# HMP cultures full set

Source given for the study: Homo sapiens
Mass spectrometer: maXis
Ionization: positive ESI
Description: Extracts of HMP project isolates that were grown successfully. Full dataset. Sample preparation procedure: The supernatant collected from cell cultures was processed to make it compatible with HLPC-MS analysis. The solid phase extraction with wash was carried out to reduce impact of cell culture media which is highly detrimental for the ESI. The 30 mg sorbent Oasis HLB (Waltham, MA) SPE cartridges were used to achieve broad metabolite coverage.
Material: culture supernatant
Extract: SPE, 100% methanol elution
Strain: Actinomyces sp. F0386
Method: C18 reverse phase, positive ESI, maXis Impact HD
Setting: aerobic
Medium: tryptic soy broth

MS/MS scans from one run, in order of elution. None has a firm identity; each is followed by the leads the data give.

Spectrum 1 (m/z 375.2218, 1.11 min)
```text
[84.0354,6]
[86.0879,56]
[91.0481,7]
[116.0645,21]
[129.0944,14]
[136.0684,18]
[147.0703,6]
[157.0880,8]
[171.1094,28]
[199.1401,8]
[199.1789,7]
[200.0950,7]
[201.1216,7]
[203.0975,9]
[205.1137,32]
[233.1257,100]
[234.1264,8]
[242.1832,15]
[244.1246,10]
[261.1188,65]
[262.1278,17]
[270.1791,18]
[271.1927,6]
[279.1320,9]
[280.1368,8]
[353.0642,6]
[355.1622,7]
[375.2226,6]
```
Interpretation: C16H31N4O6+; most likely C16H30N4O6 as [M+H]+. No structure assigned. Likely class: Polypeptides. A better scan would help confirm this. Confidence 0.86.
Peak formulas, by exact mass: 199.1789 C11H23N2O+; 201.1216 C9H17N2O3+; 261.1188 C9H17N4O5+; 262.1278 C11H20NO6+; 270.1791 C13H24N3O3+; 279.1320 C14H19N2O4+ (C2H12N2O2 lost); 375.2226 C16H31N4O6+ (precursor)

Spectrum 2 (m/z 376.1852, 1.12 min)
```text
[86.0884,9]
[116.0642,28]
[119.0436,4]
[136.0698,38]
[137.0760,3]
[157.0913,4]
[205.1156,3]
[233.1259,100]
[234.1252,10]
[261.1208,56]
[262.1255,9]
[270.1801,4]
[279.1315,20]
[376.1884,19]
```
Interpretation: Tentatively Pro-Tyr-Pro, O=C(NC(Cc1ccc(O)cc1)C(=O)N1CCCC1C(=O)O)C1CCCN1 or a related isomer (C19H25N3O5, [M+H]+). Confidence 0.69.
Peak formulas, by exact mass: 234.1252 C14H18O3+•; 261.1208 C14H17N2O3+; 279.1315 C14H19N2O4+ (C5H7NO lost); 376.1884 C19H26N3O5+ (precursor)
Possible structures for C19H25N3O5 [M+H]+ (probability): Pro-Tyr-Pro, O=C(NC(Cc1ccc(O)cc1)C(=O)N1CCCC1C(=O)O)C1CCCN1 (0.69); not listed (0.31)

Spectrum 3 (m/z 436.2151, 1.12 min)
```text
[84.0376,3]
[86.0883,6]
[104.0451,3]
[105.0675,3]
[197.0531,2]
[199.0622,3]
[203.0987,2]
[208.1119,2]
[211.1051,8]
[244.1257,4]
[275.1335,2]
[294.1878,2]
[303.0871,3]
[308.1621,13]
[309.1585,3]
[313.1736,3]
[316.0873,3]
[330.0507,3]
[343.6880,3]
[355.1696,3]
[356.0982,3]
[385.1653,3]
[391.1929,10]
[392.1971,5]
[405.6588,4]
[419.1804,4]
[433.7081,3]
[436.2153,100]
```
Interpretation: Ion formula probably C18H31N5NaO6+. A better scan would help confirm this. Confidence 0.77.
Peak formulas, by exact mass: 197.0531 C6H10N2NaO4+; 203.0987 C6H16N2NaO4+; 208.1119 C15H14N+; 211.1051 C8H16N2NaO3+; 294.1878 C12H25N5NaO2+; 391.1929 C17H28N4NaO5+ (CH3NO lost); 436.2153 C18H31N5NaO6+ (precursor)
